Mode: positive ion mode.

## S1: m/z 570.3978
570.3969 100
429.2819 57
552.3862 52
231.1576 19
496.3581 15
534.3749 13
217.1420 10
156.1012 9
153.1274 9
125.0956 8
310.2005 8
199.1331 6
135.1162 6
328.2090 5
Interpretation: C31H56NO8+; most likely C31H55NO8 as [M+H]+. No structure assigned. Confidence 0.81. RT = 6.9 min.
Chance of each structure for C31H55NO8 [M+H]+: COC1CC2CC(O)CCC2(C)C2CCC3(C)C(C(C)CCC(=O)NCC(O)C(O)C(O)C(O)CO)CCC3C12: 0.21; CC(CCC(=O)N(C)CC(O)C(O)C(O)C(O)CO)C1CCC2C3C(O)CC4CC(O)CCC4(C)C3CCC12C: 0.06; something else: 0.73
Peak assignments: 570.3969 C31H56NO8+ (precursor); 552.3862 C31H54NO7+ (H2O lost); 534.3749 C31H52NO6+ (2 H2O lost); 429.2819 C23H41O7+; 328.2090 C17H30NO5+; 231.1576 C12H23O4+; 217.1420 C11H21O4+; 156.1012 C8H14NO2+; 135.1162 C10H15+; 125.0956 C8H13O+

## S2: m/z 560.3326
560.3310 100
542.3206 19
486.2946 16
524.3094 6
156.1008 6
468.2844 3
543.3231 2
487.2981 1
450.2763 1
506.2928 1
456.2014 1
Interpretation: Tentative formulas, best first: C33H47NNaO5+ (score 0.20, explains 76%). Losses from the precursor: H2O to 542.3206, 2 H2O to 524.3094. By mass alone: 156.1008 C8H14NO2+. RT = 6.7 min

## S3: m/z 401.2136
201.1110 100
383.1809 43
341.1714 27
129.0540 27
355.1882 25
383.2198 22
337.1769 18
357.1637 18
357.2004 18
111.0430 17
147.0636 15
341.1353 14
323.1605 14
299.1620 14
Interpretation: Composition C18H34NaO8+; not identified further. Another ion of the same compound would help confirm this. RT = 6.8 min

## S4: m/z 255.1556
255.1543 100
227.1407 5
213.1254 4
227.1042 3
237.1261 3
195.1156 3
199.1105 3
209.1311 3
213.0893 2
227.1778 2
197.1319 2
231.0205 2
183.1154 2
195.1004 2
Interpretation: No confident match or formula. RT = 7.5 min

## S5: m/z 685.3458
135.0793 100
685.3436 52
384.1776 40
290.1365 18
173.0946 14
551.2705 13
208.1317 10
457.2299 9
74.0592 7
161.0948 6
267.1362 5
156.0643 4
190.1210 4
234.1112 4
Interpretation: C40H49N2O8+; most likely C40H48N2O8 as [M+H]+. No structure assigned. Confidence 0.88. RT = 7.2 min.
Chance of each structure for C40H48N2O8 [M+H]+: CC(C)(c1ccc(O)cc1)c1ccc(OCC(O)CNC(=O)CCC(=O)NCC(O)COc2ccc(C(C)(C)c3ccc(O)cc3)cc2)cc1 (in silico): 0.22; something else: 0.78
Peak assignments: 685.3436 C40H49N2O8+ (precursor); 551.2705 C31H39N2O7+; 457.2299 C25H33N2O6+; 384.1776 C22H26NO5+; 290.1365 C16H20NO4+; 267.1362 C18H19O2+; 234.1112 C13H16NO3+; 208.1317 C12H18NO2+; 190.1210 C12H16NO+; 173.0946 C12H13O+; 161.0948 C11H13O+; 156.0643 C7H10NO3+; 135.0793 C9H11O+; 74.0592 C3H8NO+

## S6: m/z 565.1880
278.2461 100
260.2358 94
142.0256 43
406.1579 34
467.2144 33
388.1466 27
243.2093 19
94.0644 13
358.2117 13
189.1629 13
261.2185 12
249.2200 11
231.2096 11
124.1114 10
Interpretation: By mass alone: 124.1114 C8H14N+, 94.0644 C6H8N+. RT = 6.8 min

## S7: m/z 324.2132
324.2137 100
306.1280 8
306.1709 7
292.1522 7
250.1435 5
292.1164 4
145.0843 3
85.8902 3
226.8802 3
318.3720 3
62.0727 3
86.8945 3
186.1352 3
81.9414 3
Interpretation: Composition C16H31NNaO4+; not identified further. Another ion of the same compound would help confirm this. RT = 6.8 min

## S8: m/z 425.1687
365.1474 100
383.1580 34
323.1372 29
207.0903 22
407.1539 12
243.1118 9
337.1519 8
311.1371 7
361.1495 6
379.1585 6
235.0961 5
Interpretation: C23H25N2O6+; most likely C23H24N2O6 as [M+H]+. No structure assigned. This scan alone may not settle the call. Confidence 0.74. RT = 6.8 min.
Peak assignments: 383.1580 C21H23N2O5+ (C2H2O lost); 365.1474 C21H21N2O4+ (C2H4O2 lost); 337.1519 C20H21N2O3+ (C3H4O3 lost); 323.1372 C19H19N2O3+; 311.1371 C18H19N2O3+; 243.1118 C14H15N2O2+; 207.0903 C14H11N2+

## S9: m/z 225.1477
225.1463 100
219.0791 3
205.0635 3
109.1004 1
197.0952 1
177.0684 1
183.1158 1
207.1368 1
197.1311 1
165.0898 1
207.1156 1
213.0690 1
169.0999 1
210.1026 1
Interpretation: Composition C13H21O3+; not identified further. This scan alone may not settle the call. RT = 7.4 min

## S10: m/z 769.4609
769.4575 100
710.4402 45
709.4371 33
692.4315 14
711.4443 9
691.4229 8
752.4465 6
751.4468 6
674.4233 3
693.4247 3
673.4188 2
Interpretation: Losses from the precursor: H2O to 751.4468, C2H4O2 to 709.4371. RT = 7.6 min

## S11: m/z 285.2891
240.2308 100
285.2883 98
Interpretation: [M+H]+ of C17H36N2O; a weak lead is N-[3-(Dimethylamino)propyl]dodecanamide, CCCCCCCCCCCC(=O)NCCCN(C)C or something close to it. Confidence 0.51. RT = 7.3 min.
Chance of each structure for C17H36N2O [M+H]+: N-[3-(Dimethylamino)propyl]dodecanamide, CCCCCCCCCCCC(=O)NCCCN(C)C: 0.51; N-[2-(dimethylamino)ethyl]tridecanamide, CCCCCCCCCCCCC(=O)NCCN(C)C: 0.10; something else: 0.39
Peak assignments: 285.2883 C17H37N2O+ (precursor); 240.2308 C15H30NO+ (C2H7N lost)

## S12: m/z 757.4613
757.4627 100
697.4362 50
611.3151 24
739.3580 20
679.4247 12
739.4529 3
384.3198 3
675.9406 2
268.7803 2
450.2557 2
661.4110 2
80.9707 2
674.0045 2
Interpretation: Tentative composition C42H65N2O10+. This scan alone may not settle the call. Confidence 0.86. RT = 7.1 min.
Peak assignments: 757.4627 C42H65N2O10+ (precursor); 697.4362 C40H61N2O8+ (C2H4O2 lost); 679.4247 C37H61NO10+•

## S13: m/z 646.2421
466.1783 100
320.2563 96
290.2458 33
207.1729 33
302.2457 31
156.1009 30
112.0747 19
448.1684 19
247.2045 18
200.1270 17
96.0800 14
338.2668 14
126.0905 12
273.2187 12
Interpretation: Tentative formulas, best first: C39H36NO8+ (score 0.39, explains 95%); C27H40N3O15+ (score 0.08, explains 100%). Losses from the precursor: C6H12O6 to 466.1783. By mass alone: 156.1009 C8H14NO2+, 126.0905 C7H12NO+, 112.0747 C6H10NO+, 96.0800 C6H10N+. RT = 6.9 min

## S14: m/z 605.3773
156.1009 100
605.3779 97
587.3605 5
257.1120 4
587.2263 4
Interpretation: Tentative composition C33H53N2O8+. Confidence 0.61. RT = 6.7 min.
Peak assignments: 605.3779 C33H53N2O8+ (precursor); 257.1120 C11H17N2O5+; 156.1009 C8H14NO2+

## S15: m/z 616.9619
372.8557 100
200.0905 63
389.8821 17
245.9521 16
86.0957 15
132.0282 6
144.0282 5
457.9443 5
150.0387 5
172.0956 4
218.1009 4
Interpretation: By mass alone: 144.0282 C5H6NO4+, 86.0957 C5H12N+. RT = 6.7 min

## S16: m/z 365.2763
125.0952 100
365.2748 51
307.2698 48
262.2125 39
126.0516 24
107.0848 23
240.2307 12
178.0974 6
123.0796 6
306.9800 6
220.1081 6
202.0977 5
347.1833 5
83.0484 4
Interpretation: Likely Lauramidopropyl betaine, CCCCCCCCCCCC(=O)NCCC[N+](C)(C)CC(=O)[O-] or a close isomer (C19H38N2O3, [M+Na]+). Confidence 0.76. RT = 7.5 min.
Chance of each structure for C19H38N2O3 [M+Na]+: Lauramidopropyl betaine, CCCCCCCCCCCC(=O)NCCC[N+](C)(C)CC(=O)[O-]: 0.76; something else: 0.24
Peak assignments: 365.2748 C19H38N2NaO3+ (precursor); 307.2698 C17H36N2NaO+ (C2H2O2 lost); 262.2125 C15H29NNaO+; 240.2307 C15H30NO+; 126.0516 C4H9NNaO2+; 125.0952 C8H13O+; 123.0796 C8H11O+; 107.0848 C8H11+; 83.0484 C5H7O+

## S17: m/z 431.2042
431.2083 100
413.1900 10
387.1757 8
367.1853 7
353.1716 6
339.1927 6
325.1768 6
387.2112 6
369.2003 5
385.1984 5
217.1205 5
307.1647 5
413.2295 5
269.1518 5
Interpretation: Losses from the precursor: CH2O2 to 385.1984, C6H10O5 to 269.1518. RT = 6.6 min

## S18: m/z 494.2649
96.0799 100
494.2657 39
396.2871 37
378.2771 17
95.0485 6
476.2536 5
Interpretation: Losses from the precursor: H3PO4 to 396.2871. By mass alone: 96.0799 C6H10N+, 95.0485 C6H7O+. RT = 6.8 min

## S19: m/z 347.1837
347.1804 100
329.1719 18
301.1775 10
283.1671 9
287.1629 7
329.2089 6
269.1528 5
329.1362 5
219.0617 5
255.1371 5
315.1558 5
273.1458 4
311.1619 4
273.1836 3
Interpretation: Tentative formulas, best first: C20H27O5+ (score 0.91, explains 59%). If C20H27O5+: fragments: 329.1719 C20H25O4+, 311.1619 C20H23O3+, 301.1775 C19H25O3+, 287.1629 C18H23O3+, 283.1671 C19H23O2+, 273.1836 C18H25O2+, 269.1528 C18H21O2+, 255.1371 C17H19O2+. Losses from the precursor: H2O to 329.1719, CH2O2 to 301.1775, C2H4O2 to 287.1629, CH2O2 + H2O to 283.1671. RT = 7.0 min

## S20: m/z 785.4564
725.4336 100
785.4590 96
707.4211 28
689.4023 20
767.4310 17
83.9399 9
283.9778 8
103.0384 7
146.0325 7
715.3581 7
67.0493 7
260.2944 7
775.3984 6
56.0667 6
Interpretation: Losses from the precursor: C2H4O2 to 725.4336. By mass alone: 103.0384 C4H7O3+. RT = 7.7 min

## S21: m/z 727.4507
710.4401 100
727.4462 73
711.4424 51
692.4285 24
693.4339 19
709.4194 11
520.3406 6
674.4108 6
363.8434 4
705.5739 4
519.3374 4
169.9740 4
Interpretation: Tentative composition C41H63N2O9+. This scan alone may not settle the call. Some main peaks are unassigned, so the spectrum may be mixed. RT = 7.3 min

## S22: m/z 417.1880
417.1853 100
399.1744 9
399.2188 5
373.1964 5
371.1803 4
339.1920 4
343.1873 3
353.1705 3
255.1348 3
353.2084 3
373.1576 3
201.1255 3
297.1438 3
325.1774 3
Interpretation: Losses from the precursor: CO2 to 373.1964, CH2O2 to 371.1803, CH2O2 + H2O to 353.1705, C2H2O3 to 343.1873. RT = 6.8 min

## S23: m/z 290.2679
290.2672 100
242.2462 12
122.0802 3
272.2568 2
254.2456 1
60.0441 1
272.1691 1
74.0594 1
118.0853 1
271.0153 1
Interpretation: [M+H]+ of C16H35NO3; a weak lead is N,N-bis(2-hydroxyethyl)dodecan-1-amine oxide, CCCCCCCCCCCC[N+]([O-])(CCO)CCO or something close to it. Confidence 0.65. RT = 7.4 min.
Chance of each structure for C16H35NO3 [M+H]+: N,N-bis(2-hydroxyethyl)dodecan-1-amine oxide, CCCCCCCCCCCC[N+]([O-])(CCO)CCO: 0.65; something else: 0.35
Peak assignments: 290.2672 C16H36NO3+ (precursor); 272.2568 C16H34NO2+ (H2O lost); 254.2456 C16H32NO+ (2 H2O lost); 242.2462 C15H32NO+ (CH4O2 lost); 122.0802 C4H12NO3+; 118.0853 C5H12NO2+; 74.0594 C3H8NO+; 60.0441 C2H6NO+

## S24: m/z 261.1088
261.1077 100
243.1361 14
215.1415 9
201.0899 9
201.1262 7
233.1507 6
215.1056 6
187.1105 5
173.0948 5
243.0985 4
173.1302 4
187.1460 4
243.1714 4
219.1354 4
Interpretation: Tentative composition C13H18NaO4+. This scan alone may not settle the call. RT = 6.7 min

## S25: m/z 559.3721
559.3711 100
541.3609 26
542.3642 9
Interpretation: Tentative composition C32H51N2O6+. Confidence 0.57. RT = 6.7 min.
Chance of each structure for C32H50N2O6 [M+H]+: CC1CC(C)CC(C)C(O)C(C#N)=CC=CCC(C2CCCC2C(=O)N2CCOCC2)OC(=O)CC(O)C(C)C1: 0.12; CC1(C)CC(C(CC(=O)O)NC(=O)CON=C2C=C3CCC4C(CCC5(C)C4CCC5(C)O)C3(C)CC2)CCO1: 0.04; something else: 0.84
Peak assignments: 559.3711 C32H51N2O6+ (precursor); 541.3609 C32H49N2O5+ (H2O lost)

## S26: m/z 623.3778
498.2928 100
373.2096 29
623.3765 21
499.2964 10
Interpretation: Tentative composition C35H51N4O6+. Confidence 0.57. RT = 6.7 min.
Peak assignments: 623.3765 C35H51N4O6+ (precursor); 498.2928 C28H40N3O5+; 373.2096 C21H29N2O4+

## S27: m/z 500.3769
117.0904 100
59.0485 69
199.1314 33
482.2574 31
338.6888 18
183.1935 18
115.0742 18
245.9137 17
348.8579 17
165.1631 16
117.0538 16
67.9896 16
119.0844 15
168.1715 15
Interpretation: Likely PPG (8), CC(O)COC(C)COC(C)COC(C)COC(C)COC(C)COC(C)COC(C)CO (C24H50O9, [M+NH4]+). This scan alone may not settle the call. Confidence 0.74. RT = 7.2 min.
Chance of each structure for C24H50O9 [M+NH4]+: PPG (8), CC(O)COC(C)COC(C)COC(C)COC(C)COC(C)COC(C)COC(C)CO: 0.74; something else: 0.26
Peak assignments: 199.1314 C11H19O3+; 165.1631 C12H21+; 119.0844 C9H11+; 117.0904 C6H13O2+; 117.0538 C5H9O3+; 115.0742 C6H11O2+; 67.9896 C3O2+•; 59.0485 C3H7O+

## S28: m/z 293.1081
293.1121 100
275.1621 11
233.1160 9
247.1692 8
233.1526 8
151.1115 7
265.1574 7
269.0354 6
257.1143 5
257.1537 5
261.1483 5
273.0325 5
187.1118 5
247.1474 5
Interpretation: No confident match or formula. RT = 7.5 min

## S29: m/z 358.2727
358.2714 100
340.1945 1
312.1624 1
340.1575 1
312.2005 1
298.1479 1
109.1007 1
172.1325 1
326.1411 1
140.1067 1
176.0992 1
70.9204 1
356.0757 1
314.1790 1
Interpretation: Tentative composition C23H36NO2+. This scan alone may not settle the call. RT = 6.9 min

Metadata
Source given for the study: environmental samples
Instrument: LTQ Orbitrap Elite
Material: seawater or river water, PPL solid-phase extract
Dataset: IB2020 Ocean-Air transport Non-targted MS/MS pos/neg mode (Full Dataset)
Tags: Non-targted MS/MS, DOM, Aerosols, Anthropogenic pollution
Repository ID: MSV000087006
